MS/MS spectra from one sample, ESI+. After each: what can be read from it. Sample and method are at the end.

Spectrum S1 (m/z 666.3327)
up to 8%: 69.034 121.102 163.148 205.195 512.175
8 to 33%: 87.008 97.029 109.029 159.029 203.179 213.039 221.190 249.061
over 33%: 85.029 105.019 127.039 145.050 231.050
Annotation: Best ion formula, uncertain: C30H52NO15+. Another ion of the same compound would help confirm this. Retention 361 s.
Fragment ions: m/z 249.061 C9H13O8+ | m/z 231.050 C9H11O7+ | m/z 221.190 C15H25O+ | m/z 213.039 C9H9O6+ | m/z 205.195 C15H25+ | m/z 203.179 C15H23+ | m/z 163.148 C12H19+ | m/z 159.029 C6H7O5+ | m/z 145.050 C6H9O4+ | m/z 127.039 C6H7O3+ | m/z 121.102 C9H13+ | m/z 109.029 C6H5O2+ | m/z 105.019 C3H5O4+ | m/z 97.029 C5H5O2+ | m/z 87.008 C3H3O3+ | m/z 85.029 C4H5O2+ | m/z 69.034 C4H5O+

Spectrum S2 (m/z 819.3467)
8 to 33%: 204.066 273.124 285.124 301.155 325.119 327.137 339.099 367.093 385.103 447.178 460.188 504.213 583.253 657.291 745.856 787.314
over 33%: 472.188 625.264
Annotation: Formula: undetermined. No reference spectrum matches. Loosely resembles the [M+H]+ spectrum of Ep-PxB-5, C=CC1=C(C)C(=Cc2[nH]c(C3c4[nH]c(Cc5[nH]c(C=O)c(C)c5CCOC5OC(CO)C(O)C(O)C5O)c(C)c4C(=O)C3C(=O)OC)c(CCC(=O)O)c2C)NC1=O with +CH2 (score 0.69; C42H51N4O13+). Retention 380 s.

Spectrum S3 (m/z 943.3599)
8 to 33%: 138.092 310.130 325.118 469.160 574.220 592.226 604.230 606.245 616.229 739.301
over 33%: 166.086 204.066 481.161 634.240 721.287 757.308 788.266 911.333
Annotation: Precursor loses CH4O to 911.333. Fragments with one fitting formula: 138.092 C8H12NO+. Formula: undetermined. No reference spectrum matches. Retention 363 s.

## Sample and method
Study organism: Viridiplantae
Instrument: Orbitrap Fusion
Study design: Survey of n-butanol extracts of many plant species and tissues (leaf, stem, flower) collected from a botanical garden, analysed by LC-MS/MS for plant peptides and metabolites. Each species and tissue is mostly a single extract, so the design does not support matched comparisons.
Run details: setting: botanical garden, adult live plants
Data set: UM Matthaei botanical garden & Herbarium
